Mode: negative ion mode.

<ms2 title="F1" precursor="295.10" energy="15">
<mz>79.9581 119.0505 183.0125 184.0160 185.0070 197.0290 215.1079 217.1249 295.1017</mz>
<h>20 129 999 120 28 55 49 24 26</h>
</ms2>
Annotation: No confident formula. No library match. RT = 14.1 min

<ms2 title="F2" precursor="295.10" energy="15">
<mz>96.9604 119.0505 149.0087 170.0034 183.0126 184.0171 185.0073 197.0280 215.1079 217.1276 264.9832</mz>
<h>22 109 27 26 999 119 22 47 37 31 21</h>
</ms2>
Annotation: No confident formula. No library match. RT = 14.1 min

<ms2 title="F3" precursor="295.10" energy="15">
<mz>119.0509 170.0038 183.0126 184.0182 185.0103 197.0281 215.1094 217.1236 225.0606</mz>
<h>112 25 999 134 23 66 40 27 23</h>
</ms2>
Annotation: No confident formula. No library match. RT = 14.2 min

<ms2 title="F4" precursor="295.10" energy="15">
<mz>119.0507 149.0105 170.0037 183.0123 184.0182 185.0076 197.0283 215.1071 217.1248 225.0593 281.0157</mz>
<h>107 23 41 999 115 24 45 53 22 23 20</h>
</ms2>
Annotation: No confident formula. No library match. RT = 14.2 min

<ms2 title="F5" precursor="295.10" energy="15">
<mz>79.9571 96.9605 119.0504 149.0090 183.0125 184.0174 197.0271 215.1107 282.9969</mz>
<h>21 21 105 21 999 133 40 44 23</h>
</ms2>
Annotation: No confident formula. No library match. RT = 14.2 min

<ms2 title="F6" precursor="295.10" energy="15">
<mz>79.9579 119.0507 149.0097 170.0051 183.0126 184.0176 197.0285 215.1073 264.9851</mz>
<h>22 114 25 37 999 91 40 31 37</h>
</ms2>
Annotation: No confident formula. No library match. RT = 14.3 min

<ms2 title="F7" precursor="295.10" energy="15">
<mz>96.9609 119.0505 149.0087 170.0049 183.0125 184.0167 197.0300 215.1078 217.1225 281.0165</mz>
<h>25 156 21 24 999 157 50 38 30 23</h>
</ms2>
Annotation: No confident formula. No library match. RT = 14.3 min

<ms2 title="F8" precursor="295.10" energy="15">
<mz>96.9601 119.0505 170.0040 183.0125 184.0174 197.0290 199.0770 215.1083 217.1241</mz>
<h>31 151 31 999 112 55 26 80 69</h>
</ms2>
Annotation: No confident formula. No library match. RT = 14.4 min

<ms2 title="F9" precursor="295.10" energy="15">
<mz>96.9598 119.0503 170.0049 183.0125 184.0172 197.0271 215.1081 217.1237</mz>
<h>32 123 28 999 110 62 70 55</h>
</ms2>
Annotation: No confident formula. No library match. RT = 14.4 min

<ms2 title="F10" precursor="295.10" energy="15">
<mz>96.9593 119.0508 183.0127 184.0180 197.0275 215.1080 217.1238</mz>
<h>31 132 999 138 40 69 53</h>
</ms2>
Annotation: No confident formula. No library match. RT = 14.4 min

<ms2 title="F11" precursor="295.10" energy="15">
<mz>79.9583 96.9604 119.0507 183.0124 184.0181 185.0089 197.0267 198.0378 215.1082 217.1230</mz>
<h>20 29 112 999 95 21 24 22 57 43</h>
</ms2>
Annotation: No confident formula. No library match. RT = 14.5 min

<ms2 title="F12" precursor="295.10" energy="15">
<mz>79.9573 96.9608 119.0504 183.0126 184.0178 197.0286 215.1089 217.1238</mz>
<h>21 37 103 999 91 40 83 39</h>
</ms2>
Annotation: No confident formula. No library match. RT = 14.5 min

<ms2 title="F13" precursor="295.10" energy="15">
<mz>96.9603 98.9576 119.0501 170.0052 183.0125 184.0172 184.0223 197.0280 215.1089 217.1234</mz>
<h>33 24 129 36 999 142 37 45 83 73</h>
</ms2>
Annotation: No confident formula. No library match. RT = 14.5 min

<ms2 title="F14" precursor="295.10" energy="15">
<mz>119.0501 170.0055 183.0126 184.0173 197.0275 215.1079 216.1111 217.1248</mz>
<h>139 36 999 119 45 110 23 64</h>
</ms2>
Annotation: No confident formula. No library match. RT = 14.6 min

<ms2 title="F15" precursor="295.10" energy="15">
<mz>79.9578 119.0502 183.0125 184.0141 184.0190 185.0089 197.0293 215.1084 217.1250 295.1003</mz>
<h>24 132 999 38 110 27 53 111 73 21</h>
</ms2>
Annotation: No confident formula. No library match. RT = 14.6 min

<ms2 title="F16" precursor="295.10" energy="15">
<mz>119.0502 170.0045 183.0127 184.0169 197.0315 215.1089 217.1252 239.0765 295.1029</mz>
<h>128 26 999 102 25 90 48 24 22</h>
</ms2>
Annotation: No confident formula. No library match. RT = 14.7 min

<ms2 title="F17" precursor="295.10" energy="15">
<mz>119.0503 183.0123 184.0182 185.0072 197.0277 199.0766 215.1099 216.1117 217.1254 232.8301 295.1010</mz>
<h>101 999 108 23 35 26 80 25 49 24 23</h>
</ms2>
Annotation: No confident formula. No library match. RT = 14.7 min

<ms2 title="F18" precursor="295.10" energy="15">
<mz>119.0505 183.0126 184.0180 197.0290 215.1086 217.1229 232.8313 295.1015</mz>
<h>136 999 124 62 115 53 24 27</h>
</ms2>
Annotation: No confident formula. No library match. RT = 14.7 min

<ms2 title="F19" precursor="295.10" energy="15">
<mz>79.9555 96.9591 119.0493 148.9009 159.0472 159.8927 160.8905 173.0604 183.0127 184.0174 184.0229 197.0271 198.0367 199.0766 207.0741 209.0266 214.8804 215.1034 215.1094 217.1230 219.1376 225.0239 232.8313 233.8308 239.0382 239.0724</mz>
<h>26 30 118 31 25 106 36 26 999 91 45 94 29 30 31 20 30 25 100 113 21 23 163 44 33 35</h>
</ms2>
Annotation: No confident formula. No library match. RT = 14.9 min

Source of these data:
Acquired on: Waters SYNAPT G2-S
